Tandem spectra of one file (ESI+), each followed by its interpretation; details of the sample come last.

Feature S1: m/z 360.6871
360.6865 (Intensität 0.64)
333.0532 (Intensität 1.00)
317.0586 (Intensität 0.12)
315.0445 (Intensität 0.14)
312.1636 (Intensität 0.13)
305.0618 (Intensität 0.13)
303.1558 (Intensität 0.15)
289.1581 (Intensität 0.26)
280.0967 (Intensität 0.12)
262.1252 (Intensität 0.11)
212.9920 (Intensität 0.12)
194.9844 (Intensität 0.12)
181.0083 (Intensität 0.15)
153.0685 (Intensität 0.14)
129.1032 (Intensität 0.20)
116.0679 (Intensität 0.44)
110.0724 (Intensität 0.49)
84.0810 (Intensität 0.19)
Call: Low-mass fragments fit 84.0810 C5H10N+. Formula: undetermined. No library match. tR 86 s.

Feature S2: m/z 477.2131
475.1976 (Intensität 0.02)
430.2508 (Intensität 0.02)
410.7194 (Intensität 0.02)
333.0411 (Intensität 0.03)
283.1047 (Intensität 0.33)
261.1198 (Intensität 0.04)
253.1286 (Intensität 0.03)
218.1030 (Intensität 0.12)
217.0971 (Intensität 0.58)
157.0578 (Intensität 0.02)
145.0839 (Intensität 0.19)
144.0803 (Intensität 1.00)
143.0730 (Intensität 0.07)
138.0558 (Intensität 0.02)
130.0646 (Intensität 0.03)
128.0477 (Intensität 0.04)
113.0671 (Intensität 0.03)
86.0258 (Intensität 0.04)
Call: Ion formula probably C26H29N4O5+. tR 86 s.
Annotated peaks: m/z 283.1047 C11H15N4O5+; m/z 217.0971 C12H13N2O2+; m/z 144.0803 C10H10N+

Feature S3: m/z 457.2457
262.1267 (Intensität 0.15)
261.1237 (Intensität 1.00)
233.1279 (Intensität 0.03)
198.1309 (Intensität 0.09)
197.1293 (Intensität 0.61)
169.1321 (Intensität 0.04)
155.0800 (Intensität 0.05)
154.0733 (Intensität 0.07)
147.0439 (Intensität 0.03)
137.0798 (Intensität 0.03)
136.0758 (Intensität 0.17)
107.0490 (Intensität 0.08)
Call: [M+H]+ of C24H32N4O5; a weak lead is Mabetailiamide, CC(C)C1NC(=O)C2CCCN2C(=O)C(Cc2ccc(O)cc2)NC(=O)C2CCCN2C1=O or something close to it. Class: Carboxylic acids and derivatives. tR 88 s.
Annotated peaks: m/z 261.1237 C14H17N2O3+; m/z 197.1293 C10H17N2O2+; m/z 155.0800 C7H11N2O2+; m/z 136.0758 C8H10NO+; m/z 107.0490 C7H7O+
Possible structures for C24H32N4O5 [M+H]+ (probability): Mabetailiamide, CC(C)C1NC(=O)C2CCCN2C(=O)C(Cc2ccc(O)cc2)NC(=O)C2CCCN2C1=O (0.60); something else (0.40)

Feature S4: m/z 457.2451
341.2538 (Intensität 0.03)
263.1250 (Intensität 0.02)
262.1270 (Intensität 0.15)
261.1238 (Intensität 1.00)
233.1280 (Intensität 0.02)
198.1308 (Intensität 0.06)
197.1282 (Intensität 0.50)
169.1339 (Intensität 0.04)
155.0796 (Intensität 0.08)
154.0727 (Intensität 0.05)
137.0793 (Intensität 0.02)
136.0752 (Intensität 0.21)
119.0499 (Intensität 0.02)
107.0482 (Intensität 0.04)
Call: [M+H]+ of C24H32N4O5; a weak lead is Mabetailiamide, CC(C)C1NC(=O)C2CCCN2C(=O)C(Cc2ccc(O)cc2)NC(=O)C2CCCN2C1=O or something close to it. Class: Carboxylic acids and derivatives. tR 89 s.
Annotated peaks: m/z 261.1238 C14H17N2O3+; m/z 197.1282 C10H17N2O2+; m/z 136.0752 C8H10NO+; m/z 107.0482 C7H7O+
Possible structures for C24H32N4O5 [M+H]+ (probability): Mabetailiamide, CC(C)C1NC(=O)C2CCCN2C(=O)C(Cc2ccc(O)cc2)NC(=O)C2CCCN2C1=O (0.60); something else (0.40)

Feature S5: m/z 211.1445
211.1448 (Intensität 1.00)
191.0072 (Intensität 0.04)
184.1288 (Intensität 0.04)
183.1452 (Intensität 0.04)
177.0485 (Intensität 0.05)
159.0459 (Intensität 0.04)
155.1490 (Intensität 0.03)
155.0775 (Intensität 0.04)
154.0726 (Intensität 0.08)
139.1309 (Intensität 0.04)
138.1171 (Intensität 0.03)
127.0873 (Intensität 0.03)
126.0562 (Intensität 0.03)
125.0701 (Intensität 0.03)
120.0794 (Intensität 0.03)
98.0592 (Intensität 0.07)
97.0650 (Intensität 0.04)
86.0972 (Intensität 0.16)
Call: C11H19N2O2+; most likely C11H18N2O2 as [M+H]+. No structure assigned. tR 89 s.
Annotated peaks: m/z 211.1448 precursor; m/z 154.0726 C7H10N2O2+•; m/z 127.0873 C6H11N2O+ (C5H8O lost); m/z 125.0701 C6H9N2O+ (C5H10O lost); m/z 120.0794 C8H10N+ (C3H9NO2 lost); m/z 98.0592 C5H8NO+; m/z 97.0650 C6H9O+; m/z 86.0972 C5H12N+
Possible structures for C11H18N2O2 [M+H]+ (probability): Cyclo(proline-leucine), CC(C)CC1NC(=O)C2CCCN2C1=O (0.09); CCCCC1NC(=O)C2CCCN2C1=O (0.05); something else (0.86)

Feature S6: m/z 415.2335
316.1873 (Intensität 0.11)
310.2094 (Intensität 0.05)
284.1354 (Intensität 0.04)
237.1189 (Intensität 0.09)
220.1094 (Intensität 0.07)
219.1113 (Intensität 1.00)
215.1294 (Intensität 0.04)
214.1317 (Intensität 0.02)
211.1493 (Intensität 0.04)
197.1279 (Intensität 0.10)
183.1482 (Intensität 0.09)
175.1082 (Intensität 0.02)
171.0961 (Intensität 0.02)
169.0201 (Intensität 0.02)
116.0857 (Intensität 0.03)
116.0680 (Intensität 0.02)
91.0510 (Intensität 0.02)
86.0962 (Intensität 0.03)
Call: Ion formula probably C20H32N4NaO4+. This ion alone may not settle the call. tR 93 s.
Annotated peaks: m/z 316.1873 C17H27NNaO3+ (C3H5N3O lost); m/z 284.1354 C14H19N3NaO2+; m/z 237.1189 C10H18N2NaO3+; m/z 220.1094 C14H15NNa+; m/z 215.1294 C12H15N4+; m/z 211.1493 C16H19+; m/z 197.1279 C10H17N2O2+; m/z 183.1482 C10H19N2O+

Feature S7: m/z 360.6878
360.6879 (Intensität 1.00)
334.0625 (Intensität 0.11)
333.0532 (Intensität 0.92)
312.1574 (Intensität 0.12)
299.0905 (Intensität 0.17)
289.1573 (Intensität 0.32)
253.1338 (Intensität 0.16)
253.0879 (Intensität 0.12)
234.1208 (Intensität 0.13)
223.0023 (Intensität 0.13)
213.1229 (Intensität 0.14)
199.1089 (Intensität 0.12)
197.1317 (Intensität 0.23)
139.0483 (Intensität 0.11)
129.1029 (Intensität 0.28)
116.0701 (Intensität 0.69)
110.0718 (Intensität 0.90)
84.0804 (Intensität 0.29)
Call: Low-mass fragments fit 129.1029 C6H13N2O+, 116.0701 C5H10NO2+, 84.0804 C5H10N+. Formula: undetermined. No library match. tR 94 s.

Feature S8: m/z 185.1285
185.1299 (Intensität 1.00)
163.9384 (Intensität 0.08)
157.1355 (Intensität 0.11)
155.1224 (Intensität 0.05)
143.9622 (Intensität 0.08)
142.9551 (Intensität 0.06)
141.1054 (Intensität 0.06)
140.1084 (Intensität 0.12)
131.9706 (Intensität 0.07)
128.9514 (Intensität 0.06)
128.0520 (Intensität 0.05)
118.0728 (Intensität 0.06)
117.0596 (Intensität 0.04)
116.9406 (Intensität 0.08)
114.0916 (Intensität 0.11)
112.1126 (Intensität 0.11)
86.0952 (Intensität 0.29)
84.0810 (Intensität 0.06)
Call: Low-mass fragments fit 112.1126 C7H14N+, 86.0952 C5H12N+, 84.0810 C5H10N+. Formula: undetermined. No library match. tR 95 s.

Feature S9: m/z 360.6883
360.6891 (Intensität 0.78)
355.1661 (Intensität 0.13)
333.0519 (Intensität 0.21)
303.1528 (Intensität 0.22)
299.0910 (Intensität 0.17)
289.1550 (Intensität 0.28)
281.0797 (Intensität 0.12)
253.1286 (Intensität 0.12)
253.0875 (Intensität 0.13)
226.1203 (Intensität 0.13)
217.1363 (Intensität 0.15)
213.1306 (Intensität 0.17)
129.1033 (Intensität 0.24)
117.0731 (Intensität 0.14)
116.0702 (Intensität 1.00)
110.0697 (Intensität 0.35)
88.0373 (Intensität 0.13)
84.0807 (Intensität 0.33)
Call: Low-mass fragments fit 116.0702 C5H10NO2+, 84.0807 C5H10N+. Formula: undetermined. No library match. tR 96 s.

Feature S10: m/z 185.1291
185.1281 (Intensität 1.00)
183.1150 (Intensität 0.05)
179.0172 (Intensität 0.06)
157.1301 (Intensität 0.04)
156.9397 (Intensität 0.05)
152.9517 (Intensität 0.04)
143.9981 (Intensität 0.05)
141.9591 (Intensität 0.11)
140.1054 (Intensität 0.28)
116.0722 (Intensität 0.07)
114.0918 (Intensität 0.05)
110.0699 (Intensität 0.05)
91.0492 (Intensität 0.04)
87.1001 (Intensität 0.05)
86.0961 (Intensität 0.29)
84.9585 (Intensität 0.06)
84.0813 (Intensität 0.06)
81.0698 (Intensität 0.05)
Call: C9H17N2O2+; most likely C9H16N2O2 as [M+H]+. No structure assigned. tR 96 s.

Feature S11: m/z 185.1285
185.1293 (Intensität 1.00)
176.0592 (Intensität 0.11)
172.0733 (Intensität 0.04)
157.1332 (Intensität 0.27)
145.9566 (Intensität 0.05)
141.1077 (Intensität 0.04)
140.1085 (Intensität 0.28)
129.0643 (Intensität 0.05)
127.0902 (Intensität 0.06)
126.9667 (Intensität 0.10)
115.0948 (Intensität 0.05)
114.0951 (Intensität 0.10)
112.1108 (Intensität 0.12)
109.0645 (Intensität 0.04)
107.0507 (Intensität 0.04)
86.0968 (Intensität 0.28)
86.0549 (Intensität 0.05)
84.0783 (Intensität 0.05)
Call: C9H17N2O2+; most likely C9H16N2O2 as [M+H]+. No structure assigned. tR 97 s.

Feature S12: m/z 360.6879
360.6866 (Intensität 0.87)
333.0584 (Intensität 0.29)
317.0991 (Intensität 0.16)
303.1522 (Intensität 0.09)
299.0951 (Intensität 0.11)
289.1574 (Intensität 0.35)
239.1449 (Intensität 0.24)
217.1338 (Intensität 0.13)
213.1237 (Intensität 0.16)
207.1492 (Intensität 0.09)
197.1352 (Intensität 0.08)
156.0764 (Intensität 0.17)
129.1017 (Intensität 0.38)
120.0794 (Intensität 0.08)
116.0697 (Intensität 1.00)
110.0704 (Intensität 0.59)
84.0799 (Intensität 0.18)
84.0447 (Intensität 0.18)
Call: Low-mass fragments fit 116.0697 C5H10NO2+, 84.0799 C5H10N+, 84.0447 C4H6NO+. Formula: undetermined. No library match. tR 97 s.

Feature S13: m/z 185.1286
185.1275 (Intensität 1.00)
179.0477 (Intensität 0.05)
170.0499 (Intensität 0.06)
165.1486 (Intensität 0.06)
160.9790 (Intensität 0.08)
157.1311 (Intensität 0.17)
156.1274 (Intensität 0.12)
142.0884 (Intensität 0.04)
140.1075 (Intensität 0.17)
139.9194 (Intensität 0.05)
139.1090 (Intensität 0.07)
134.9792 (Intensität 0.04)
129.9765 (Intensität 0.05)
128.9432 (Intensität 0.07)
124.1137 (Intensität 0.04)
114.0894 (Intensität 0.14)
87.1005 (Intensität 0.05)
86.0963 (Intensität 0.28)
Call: Ion formula C9H17N2O2+; adduct and structure open. tR 98 s.

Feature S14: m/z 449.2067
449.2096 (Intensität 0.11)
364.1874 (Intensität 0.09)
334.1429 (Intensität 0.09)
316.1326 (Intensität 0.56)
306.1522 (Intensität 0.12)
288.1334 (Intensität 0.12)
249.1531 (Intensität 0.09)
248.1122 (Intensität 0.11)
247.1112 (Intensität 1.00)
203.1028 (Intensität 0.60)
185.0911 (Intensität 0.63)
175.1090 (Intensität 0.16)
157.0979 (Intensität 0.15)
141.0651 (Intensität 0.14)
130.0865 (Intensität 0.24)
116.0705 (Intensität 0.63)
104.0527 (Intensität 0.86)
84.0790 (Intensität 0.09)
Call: [M+H]+ of C18H32N4O7S; probably CSCCC(NC(=O)C(NC(=O)C(N)C(C)O)C(C)O)C(=O)N1CCCC1C(=O)O or a near isomer. Class: Carboxylic acids and derivatives. tR 98 s.
Annotated peaks: m/z 449.2096 precursor; m/z 334.1429 C13H24N3O5S+; m/z 316.1326 C13H22N3O4S+; m/z 288.1334 C15H18N3O3+; m/z 249.1531 C12H25O3S+; m/z 247.1112 C10H19N2O3S+; m/z 203.1028 C8H15N2O4+; m/z 185.0911 C8H13N2O3+; m/z 175.1090 C10H13N3+•; m/z 157.0979 C7H13N2O2+; m/z 141.0651 C6H9N2O2+; m/z 130.0865 C6H12NO2+; m/z 116.0705 C5H10NO2+; m/z 104.0527 C4H10NS+
Possible structures for C18H32N4O7S [M+H]+ (probability): CSCCC(NC(=O)C(NC(=O)C(N)C(C)O)C(C)O)C(=O)N1CCCC1C(=O)O (0.77); something else (0.23)

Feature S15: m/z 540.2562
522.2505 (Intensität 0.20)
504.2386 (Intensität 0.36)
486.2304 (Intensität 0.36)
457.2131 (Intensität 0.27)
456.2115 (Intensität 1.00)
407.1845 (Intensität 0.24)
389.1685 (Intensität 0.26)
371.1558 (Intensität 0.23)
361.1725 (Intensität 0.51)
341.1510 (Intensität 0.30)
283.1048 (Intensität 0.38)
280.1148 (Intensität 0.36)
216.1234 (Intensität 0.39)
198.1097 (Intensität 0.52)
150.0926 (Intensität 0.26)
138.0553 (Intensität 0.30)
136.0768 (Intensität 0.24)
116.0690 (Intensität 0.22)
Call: C25H38N3O10+; most likely C25H37N3O10 as [M+H]+. No structure assigned. Class: Carboxylic acids and derivatives. A better scan would help confirm this. tR 98 s.
Annotated peaks: m/z 486.2304 C23H36NO10+ (C2H2N2 lost); m/z 456.2115 C24H30N3O6+ (CH8O4 lost); m/z 407.1845 C23H25N3O4+•; m/z 389.1685 C20H25N2O6+; m/z 371.1558 C17H25NO8+•; m/z 283.1048 C13H17NO6+•; m/z 216.1234 C10H18NO4+; m/z 138.0553 C7H8NO2+

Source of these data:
Species named by the depositors: Homo sapiens
Acquired on: maXis
Sample metadata: extract: SPE, 100% methanol elution; material: culture supernatant; strain: Clostridium cadaveris CC44 001G; medium: tryptic soy broth; setting: anaerobic; method: C18 reverse phase, positive ESI, maXis Impact HD
Dataset: HMP cultures full set
